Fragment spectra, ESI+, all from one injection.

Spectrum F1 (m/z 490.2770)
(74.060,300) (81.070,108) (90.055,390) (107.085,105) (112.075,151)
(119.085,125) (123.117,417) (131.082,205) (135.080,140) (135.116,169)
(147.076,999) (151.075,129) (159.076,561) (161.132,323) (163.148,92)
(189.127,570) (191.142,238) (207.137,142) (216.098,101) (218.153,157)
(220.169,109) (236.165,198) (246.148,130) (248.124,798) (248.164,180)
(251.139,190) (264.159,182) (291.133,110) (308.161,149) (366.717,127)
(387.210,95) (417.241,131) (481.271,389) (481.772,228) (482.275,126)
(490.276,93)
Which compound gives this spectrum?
Small ions: 163.148 C12H19+, 161.132 C12H17+, 135.116 C10H15+, 123.117 C9H15+, 119.085 C9H11+, 107.085 C8H11+, 90.055 C3H8NO2+, 81.070 C6H9+, 74.060 C3H8NO+. No confident formula. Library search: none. RT = 6.9 min

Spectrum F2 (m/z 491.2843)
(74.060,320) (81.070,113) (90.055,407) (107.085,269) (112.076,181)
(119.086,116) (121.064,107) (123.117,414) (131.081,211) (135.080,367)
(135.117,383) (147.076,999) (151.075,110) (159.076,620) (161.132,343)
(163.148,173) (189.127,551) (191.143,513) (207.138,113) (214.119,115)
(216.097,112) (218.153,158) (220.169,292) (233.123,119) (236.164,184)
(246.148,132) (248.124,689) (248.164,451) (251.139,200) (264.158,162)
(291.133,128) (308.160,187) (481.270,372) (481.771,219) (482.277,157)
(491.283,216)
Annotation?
Small ions: 163.148 C12H19+, 161.132 C12H17+, 135.117 C10H15+, 123.117 C9H15+, 119.086 C9H11+, 107.085 C8H11+, 90.055 C3H8NO2+, 81.070 C6H9+, 74.060 C3H8NO+. No confident formula. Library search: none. RT = 6.9 min

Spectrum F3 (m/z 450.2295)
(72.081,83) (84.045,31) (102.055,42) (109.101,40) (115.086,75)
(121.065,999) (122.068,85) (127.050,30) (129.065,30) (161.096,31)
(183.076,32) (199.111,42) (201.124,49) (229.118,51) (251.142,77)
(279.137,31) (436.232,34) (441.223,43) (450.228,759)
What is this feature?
Small ions: 115.086 C5H11N2O+, 72.081 C4H10N+. No confident formula. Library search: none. RT = 6.9 min

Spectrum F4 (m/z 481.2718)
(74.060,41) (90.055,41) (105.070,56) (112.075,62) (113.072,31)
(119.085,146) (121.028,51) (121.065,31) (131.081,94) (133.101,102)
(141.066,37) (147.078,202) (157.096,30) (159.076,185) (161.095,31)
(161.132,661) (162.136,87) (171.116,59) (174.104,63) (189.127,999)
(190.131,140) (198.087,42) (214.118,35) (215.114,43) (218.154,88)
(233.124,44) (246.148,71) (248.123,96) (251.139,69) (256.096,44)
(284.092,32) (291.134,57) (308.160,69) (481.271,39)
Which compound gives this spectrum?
Small ions: 171.116 C13H15+, 161.132 C12H17+, 133.101 C10H13+, 119.085 C9H11+, 105.070 C8H9+. No confident formula. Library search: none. RT = 6.9 min

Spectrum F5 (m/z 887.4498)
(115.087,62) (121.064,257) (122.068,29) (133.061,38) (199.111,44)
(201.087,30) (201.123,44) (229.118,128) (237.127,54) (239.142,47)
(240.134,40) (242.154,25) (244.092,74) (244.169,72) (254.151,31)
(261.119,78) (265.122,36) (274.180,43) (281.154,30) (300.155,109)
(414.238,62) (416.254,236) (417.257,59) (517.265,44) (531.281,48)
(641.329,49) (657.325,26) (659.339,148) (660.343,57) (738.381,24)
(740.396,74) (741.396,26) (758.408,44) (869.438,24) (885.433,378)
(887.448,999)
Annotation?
Losses from the precursor: C5H7NO3 to 758.408. Small ions: 115.087 C5H11N2O+. No confident formula. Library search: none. RT = 6.8 min

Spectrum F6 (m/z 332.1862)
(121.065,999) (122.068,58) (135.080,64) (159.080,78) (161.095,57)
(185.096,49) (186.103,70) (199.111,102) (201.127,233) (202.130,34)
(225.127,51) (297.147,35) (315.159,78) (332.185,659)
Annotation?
Tentative composition C19H26NO4+. RT = 6.9 min.
Assigned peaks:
  m/z 121.065 C8H9O+
  m/z 135.080 C9H11O+
  m/z 159.080 C11H11O+
  m/z 161.095 C11H13O+
  m/z 185.096 C13H13O+
  m/z 199.111 C14H15O+
  m/z 201.127 C14H17O+
  m/z 225.127 C16H17O+
  m/z 315.159 C19H23O4+ (loss of NH3)
  m/z 332.185 C19H26NO4+ (precursor)

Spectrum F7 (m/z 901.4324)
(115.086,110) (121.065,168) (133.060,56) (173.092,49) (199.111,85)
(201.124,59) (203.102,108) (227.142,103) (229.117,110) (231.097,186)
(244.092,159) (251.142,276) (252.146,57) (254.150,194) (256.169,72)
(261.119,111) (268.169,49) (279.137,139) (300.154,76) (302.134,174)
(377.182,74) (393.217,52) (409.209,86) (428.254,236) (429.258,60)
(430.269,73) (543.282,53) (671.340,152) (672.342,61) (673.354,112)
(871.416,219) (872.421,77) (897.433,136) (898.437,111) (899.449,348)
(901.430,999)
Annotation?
Losses from the precursor: CH2O to 871.416. Small ions: 115.086 C5H11N2O+. No confident formula. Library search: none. RT = 6.8 min

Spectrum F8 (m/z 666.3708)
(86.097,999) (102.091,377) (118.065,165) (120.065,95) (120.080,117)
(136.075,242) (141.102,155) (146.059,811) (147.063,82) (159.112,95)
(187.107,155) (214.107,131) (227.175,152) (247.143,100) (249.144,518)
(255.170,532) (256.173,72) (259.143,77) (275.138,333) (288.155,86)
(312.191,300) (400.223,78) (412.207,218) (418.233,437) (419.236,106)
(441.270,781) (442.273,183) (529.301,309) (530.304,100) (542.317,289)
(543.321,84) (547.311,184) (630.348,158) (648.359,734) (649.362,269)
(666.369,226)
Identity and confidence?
Losses from the precursor: H2O to 648.359, 2 H2O to 630.348. Small ions: 120.080 C8H10N+, 118.065 C8H8N+, 86.097 C5H12N+. Possible markers: 86.097 (leucine or isoleucine immonium). No confident formula. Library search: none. RT = 6.9 min

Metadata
Sample origin: Corallistidae (sponge)
Sample metadata: material: frozen sponge tissue; extract: dichloromethane-methanol (1:1); method: C18 reversed phase, positive ESI, Bruker ImpactII Qq-TOF; setting: Solomon Islands
Dataset: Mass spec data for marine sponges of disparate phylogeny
